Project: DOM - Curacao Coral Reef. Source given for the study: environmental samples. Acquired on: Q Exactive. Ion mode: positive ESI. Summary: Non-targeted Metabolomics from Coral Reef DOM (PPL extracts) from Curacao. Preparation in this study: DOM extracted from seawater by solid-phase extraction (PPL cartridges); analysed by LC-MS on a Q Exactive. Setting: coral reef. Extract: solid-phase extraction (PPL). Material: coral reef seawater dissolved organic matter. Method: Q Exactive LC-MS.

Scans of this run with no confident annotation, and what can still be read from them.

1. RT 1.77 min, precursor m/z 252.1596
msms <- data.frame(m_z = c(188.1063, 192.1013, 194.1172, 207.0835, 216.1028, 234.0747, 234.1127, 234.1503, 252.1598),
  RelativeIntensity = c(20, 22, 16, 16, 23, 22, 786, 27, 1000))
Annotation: Best ion formula, uncertain: C14H22NO3+. This scan alone may not settle the call.

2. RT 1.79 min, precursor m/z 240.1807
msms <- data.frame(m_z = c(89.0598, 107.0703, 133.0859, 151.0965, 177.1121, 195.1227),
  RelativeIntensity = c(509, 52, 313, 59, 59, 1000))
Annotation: Likely 3,6,9,12-Tetraoxatetradecan-1-ol, CCOCCOCCOCCOCCO (C10H22O5, [M+NH4]+). Class: Organooxygen compounds.
Peaks:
- 89.0598 C4H9O2+
- 107.0703 C4H11O3+ (*OCCOCCO)
- 151.0965 C6H15O4+ (*OCCOCCOCCO)
- 177.1121 C8H17O4+ (C2H9NO lost)
- 195.1227 C8H19O5+ (C2H7N lost)
Possible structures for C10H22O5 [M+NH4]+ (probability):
- 3,6,9,12-Tetraoxatetradecan-1-ol, CCOCCOCCOCCOCCO: 0.73
- none of these: 0.27

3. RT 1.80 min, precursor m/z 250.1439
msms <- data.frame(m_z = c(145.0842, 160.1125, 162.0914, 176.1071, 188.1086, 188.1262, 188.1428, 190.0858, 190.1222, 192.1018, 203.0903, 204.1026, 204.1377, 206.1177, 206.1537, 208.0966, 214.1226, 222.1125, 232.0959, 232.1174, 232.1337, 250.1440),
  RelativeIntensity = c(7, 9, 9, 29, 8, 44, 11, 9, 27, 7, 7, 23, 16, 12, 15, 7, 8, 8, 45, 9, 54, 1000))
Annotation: Best ion formula, uncertain: C14H20NO3+.
Peaks:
- 160.1125 C11H14N+ (C3H6O3 lost)
- 162.0914 C10H12NO+ (C4H8O2 lost)
- 176.1071 C11H14NO+ (C3H6O2 lost)
- 188.1428 C13H18N+ (CH2O3 lost)
- 190.0858 C11H12NO2+ (C3H8O lost)
- 190.1222 C12H16NO+ (C2H4O2 lost)
- 192.1018 C11H14NO2+ (C3H6O lost)
- 204.1026 C12H14NO2+ (C2H6O lost)
- 204.1377 C13H18NO+ (CH2O2 lost)
- 206.1177 C12H16NO2+ (C2H4O lost)
- 206.1537 C13H20NO+ (CO2 lost)
- 208.0966 C11H14NO3+ (C3H6 lost)
- 214.1226 C14H16NO+ (2 H2O lost)
- 222.1125 C12H16NO3+ (C2H4 lost)
- 232.1337 C14H18NO2+ (H2O lost)
- 250.1440 C14H20NO3+ (precursor)

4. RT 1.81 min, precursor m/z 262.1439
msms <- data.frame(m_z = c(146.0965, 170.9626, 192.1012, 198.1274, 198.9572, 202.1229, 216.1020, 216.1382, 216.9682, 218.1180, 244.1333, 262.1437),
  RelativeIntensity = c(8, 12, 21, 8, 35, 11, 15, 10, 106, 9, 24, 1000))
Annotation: Best ion formula, uncertain: C15H20NO3+.

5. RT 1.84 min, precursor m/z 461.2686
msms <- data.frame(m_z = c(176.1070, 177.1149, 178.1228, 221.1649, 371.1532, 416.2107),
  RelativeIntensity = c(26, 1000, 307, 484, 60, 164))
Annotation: Precursor loses C2H7N to 416.2107. Candidate ion formulas, none certain: C22H41N2O6S+ (score 0.13, explains 87%).

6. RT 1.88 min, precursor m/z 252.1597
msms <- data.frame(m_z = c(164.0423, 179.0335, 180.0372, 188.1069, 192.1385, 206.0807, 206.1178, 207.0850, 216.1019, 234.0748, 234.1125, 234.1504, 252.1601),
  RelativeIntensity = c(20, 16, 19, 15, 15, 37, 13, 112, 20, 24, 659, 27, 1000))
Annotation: Composition C14H22NO3+; not identified further. Another ion of the same compound would help confirm this.

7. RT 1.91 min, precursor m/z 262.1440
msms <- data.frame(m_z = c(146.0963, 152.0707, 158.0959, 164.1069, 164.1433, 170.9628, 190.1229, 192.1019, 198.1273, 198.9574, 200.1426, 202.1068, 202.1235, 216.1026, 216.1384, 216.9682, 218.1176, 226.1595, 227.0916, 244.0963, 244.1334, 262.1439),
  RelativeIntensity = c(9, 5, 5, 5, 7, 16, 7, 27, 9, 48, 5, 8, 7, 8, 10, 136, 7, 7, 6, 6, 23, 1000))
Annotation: Best ion formula, uncertain: C15H20NO3+.

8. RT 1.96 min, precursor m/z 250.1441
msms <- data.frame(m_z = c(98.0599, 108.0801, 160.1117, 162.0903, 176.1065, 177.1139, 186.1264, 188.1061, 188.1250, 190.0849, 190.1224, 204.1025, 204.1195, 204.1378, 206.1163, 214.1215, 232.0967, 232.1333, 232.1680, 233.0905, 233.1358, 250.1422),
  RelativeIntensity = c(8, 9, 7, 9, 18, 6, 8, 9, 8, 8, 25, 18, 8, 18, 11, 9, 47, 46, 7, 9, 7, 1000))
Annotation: Precursor loses H2O to 232.1333, CH2O2 to 204.1378, C2H6O to 204.1025, C2H4O2 to 190.1224. By mass alone: 160.1117 C11H14N+, 98.0599 C5H8NO+.

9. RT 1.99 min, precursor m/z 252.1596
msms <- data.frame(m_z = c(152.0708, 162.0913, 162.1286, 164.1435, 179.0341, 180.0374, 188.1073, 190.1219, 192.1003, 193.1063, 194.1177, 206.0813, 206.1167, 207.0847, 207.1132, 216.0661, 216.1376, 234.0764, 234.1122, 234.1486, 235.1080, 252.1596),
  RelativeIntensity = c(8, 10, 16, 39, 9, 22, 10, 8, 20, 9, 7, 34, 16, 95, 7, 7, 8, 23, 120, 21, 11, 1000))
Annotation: Composition C14H22NO3+; not identified further. Another ion of the same compound would help confirm this.

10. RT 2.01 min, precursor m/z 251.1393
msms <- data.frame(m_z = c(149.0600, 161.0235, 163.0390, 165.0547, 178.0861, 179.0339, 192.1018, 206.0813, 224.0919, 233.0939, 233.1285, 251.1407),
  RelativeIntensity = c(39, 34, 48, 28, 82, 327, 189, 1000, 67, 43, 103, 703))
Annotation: Precursor loses H2O to 233.1285, C2H7N to 206.0813.

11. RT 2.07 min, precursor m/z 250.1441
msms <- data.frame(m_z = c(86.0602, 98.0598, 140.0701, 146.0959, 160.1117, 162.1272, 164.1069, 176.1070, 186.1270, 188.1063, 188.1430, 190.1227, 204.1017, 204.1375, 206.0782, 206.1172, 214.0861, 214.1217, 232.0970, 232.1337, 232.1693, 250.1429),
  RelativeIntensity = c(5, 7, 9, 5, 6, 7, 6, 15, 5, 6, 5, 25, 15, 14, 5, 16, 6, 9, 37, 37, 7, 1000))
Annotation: Composition C14H20NO3+; not identified further.
Peaks:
- 86.0602 C4H8NO+
- 98.0598 C5H8NO+
- 140.0701 C7H10NO2+
- 146.0959 C10H12N+
- 160.1117 C11H14N+ (C3H6O3 lost)
- 162.1272 C11H16N+ (C3H4O3 lost)
- 164.1069 C10H14NO+ (C4H6O2 lost)
- 176.1070 C11H14NO+ (C3H6O2 lost)
- 186.1270 C13H16N+ (CH2O2 + H2O lost)
- 188.1063 C12H14NO+ (C2H6O2 lost)
- 188.1430 C13H18N+ (CH2O3 lost)
- 190.1227 C12H16NO+ (C2H4O2 lost)
- 204.1017 C12H14NO2+ (C2H6O lost)
- 204.1375 C13H18NO+ (CH2O2 lost)
- 206.1172 C12H16NO2+ (C2H4O lost)
- 232.1337 C14H18NO2+ (H2O lost)
- 250.1429 C14H20NO3+ (precursor)

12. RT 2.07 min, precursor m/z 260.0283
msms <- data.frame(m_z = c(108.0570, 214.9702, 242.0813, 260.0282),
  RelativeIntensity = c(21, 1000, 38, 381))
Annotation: Precursor loses C2H7N to 214.9702. Candidate ion formulas, none certain: C10H15BrNO2+ (score 0.18, explains 88%).

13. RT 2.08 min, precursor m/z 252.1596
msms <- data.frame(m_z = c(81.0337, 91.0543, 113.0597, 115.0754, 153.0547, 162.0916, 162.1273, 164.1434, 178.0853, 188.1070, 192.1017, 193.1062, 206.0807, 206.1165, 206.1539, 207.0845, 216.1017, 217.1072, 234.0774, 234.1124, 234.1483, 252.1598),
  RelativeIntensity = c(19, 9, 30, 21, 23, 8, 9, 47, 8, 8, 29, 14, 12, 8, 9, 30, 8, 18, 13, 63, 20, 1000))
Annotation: Best ion formula, uncertain: C14H22NO3+.
Peaks:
- 81.0337 C5H5O+
- 91.0543 C7H7+
- 113.0597 C6H9O2+
- 115.0754 C6H11O2+
- 153.0547 C8H9O3+ (C6H13N lost)
- 162.0916 C10H12NO+ (C4H10O2 lost)
- 162.1273 C11H16N+ (C3H6O3 lost)
- 164.1434 C11H18N+ (C3H4O3 lost)
- 178.0853 C10H12NO2+ (C4H10O lost)
- 188.1070 C12H14NO+ (C2H8O2 lost)
- 192.1017 C11H14NO2+ (C3H8O lost)
- 206.1539 C13H20NO+ (CH2O2 lost)
- 234.1483 C14H20NO2+ (H2O lost)
- 252.1598 C14H22NO3+ (precursor)

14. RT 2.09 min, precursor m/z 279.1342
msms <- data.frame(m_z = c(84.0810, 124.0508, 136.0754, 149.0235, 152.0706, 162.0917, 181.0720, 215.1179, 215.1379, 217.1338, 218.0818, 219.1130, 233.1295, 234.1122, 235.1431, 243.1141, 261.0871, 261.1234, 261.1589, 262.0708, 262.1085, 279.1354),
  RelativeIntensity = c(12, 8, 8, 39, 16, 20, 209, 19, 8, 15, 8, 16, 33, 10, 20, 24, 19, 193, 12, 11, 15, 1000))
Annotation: Best ion formula, uncertain: C14H19N2O4+.
Peaks:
- 84.0810 C5H10N+
- 149.0235 C8H5O3+
- 152.0706 C8H10NO2+
- 162.0917 C10H12NO+
- 215.1179 C13H15N2O+ (CH2O2 + H2O lost)
- 217.1338 C13H17N2O+ (CH2O3 lost)
- 219.1130 C12H15N2O2+ (C2H4O2 lost)
- 233.1295 C13H17N2O2+ (CH2O2 lost)
- 234.1122 C13H16NO3+ (CH3NO lost)
- 261.1234 C14H17N2O3+ (H2O lost)
- 279.1354 C14H19N2O4+ (precursor)

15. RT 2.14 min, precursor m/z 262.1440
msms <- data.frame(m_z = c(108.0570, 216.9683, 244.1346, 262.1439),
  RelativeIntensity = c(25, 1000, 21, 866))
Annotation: Composition C15H20NO3+; not identified further. This scan alone may not settle the call.

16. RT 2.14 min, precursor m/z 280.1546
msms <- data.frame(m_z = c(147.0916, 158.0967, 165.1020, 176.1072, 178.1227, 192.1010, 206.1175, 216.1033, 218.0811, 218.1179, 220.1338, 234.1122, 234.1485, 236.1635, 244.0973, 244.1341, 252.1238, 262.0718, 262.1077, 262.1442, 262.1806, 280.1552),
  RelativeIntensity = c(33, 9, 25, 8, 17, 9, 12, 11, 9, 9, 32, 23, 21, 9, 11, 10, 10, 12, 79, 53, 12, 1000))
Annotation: Best ion formula, uncertain: C15H22NO4+.
Peaks:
- 158.0967 C11H12N+
- 176.1072 C11H14NO+
- 178.1227 C11H16NO+
- 192.1010 C11H14NO2+ (C4H8O2 lost)
- 206.1175 C12H16NO2+ (C3H6O2 lost)
- 218.0811 C12H12NO3+ (C3H10O lost)
- 218.1179 C13H16NO2+ (C2H6O2 lost)
- 220.1338 C13H18NO2+ (C2H4O2 lost)
- 234.1122 C13H16NO3+ (C2H6O lost)
- 234.1485 C14H20NO2+ (CH2O2 lost)
- 244.1341 C15H18NO2+ (2 H2O lost)
- 252.1238 C13H18NO4+ (C2H4 lost)
- 262.1442 C15H20NO3+ (H2O lost)
- 280.1552 C15H22NO4+ (precursor)

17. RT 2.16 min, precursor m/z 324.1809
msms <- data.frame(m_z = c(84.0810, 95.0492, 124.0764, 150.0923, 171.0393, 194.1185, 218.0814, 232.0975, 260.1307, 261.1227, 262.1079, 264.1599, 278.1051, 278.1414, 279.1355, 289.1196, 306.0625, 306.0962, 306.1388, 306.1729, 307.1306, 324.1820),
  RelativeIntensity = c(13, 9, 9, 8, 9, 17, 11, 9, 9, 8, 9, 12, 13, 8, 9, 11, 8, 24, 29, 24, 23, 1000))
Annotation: Best ion formula, uncertain: C17H26NO5+.

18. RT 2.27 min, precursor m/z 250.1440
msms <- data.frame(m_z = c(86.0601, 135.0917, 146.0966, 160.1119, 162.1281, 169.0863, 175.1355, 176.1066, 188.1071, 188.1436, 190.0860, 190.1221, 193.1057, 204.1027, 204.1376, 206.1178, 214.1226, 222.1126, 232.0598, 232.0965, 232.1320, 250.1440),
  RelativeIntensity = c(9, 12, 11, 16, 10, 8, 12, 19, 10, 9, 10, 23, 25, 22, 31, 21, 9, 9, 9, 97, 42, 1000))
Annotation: Composition C14H20NO3+; not identified further.
Peaks:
- 86.0601 C4H8NO+
- 146.0966 C10H12N+
- 160.1119 C11H14N+ (C3H6O3 lost)
- 162.1281 C11H16N+ (C3H4O3 lost)
- 169.0863 C9H13O3+ (C5H7N lost)
- 175.1355 C12H17N+•
- 176.1066 C11H14NO+ (C3H6O2 lost)
- 188.1071 C12H14NO+ (C2H6O2 lost)
- 188.1436 C13H18N+ (CH2O3 lost)
- 190.0860 C11H12NO2+ (C3H8O lost)
- 190.1221 C12H16NO+ (C2H4O2 lost)
- 204.1027 C12H14NO2+ (C2H6O lost)
- 204.1376 C13H18NO+ (CH2O2 lost)
- 206.1178 C12H16NO2+ (C2H4O lost)
- 214.1226 C14H16NO+ (2 H2O lost)
- 222.1126 C12H16NO3+ (C2H4 lost)
- 250.1440 C14H20NO3+ (precursor)

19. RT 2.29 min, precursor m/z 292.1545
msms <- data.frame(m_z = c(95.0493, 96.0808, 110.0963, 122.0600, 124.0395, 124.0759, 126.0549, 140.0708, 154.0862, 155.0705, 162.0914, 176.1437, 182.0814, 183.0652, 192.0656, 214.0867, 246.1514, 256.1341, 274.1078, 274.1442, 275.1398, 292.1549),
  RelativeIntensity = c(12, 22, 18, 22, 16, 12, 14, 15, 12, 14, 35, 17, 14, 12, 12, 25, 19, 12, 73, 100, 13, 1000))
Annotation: Composition C16H22NO4+; not identified further. This scan alone may not settle the call.
Peaks:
- 95.0493 C6H7O+
- 96.0808 C6H10N+
- 110.0963 C7H12N+
- 122.0600 C7H8NO+
- 124.0395 C6H6NO2+
- 124.0759 C7H10NO+
- 126.0549 C6H8NO2+
- 140.0708 C7H10NO2+
- 154.0862 C8H12NO2+
- 155.0705 C8H11O3+
- 162.0914 C10H12NO+
- 176.1437 C12H18N+
- 182.0814 C9H12NO3+
- 183.0652 C9H11O4+
- 192.0656 C10H10NO3+
- 214.0867 C13H12NO2+ (C3H10O2 lost)
- 256.1341 C16H18NO2+ (2 H2O lost)
- 274.1442 C16H20NO3+ (H2O lost)
- 292.1549 C16H22NO4+ (precursor)

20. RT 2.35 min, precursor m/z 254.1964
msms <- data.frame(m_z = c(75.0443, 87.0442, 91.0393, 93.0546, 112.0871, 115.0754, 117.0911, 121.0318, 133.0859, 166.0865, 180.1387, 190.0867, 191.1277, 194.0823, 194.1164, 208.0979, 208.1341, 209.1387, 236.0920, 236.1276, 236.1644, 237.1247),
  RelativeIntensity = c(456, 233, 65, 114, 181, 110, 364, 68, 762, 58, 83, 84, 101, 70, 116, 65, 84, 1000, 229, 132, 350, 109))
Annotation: Best ion formula, uncertain: C11H28NO5+.
Peaks:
- 75.0443 C3H7O2+
- 87.0442 C4H7O2+
- 91.0393 C3H7O3+
- 93.0546 C3H9O3+
- 115.0754 C6H11O2+
- 117.0911 C6H13O2+
- 133.0859 C6H13O3+
- 191.1277 C9H19O4+ (C2H9NO lost)
- 209.1387 C9H21O5+ (C2H7N lost)

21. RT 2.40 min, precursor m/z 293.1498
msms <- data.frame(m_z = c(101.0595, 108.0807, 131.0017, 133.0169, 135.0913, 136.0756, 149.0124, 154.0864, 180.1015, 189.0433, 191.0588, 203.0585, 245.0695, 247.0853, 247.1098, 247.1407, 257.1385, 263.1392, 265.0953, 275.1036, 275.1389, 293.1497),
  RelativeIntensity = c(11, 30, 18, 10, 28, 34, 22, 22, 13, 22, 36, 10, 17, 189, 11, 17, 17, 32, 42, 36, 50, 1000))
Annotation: Composition C15H21N2O4+; not identified further. This scan alone may not settle the call.

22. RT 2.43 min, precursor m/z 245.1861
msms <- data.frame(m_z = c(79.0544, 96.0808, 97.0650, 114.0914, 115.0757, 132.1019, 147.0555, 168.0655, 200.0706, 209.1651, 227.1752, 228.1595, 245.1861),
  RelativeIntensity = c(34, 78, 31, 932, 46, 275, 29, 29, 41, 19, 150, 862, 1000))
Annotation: Likely N-(6-aminohexanoyl)-6-aminohexanoic acid, NCCCCCC(=O)NCCCCCC(=O)O (C12H24N2O3, [M+H]+). Class: Fatty Acyls.
Peaks:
- 96.0808 C6H10N+
- 114.0914 C6H12NO+ (*C(=O)CCCCCN)
- 115.0757 C6H11O2+ (*CCCCCC(=O)O)
- 132.1019 C6H14NO2+ (*NCCCCCC(=O)O)
- 227.1752 C12H23N2O2+ (H2O lost)
- 228.1595 C12H22NO3+ (NH3 lost)
- 245.1861 C12H25N2O3+ (precursor)
Possible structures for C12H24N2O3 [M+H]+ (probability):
- N-(6-aminohexanoyl)-6-aminohexanoic acid, NCCCCCC(=O)NCCCCCC(=O)O: 0.74
- none of these: 0.26
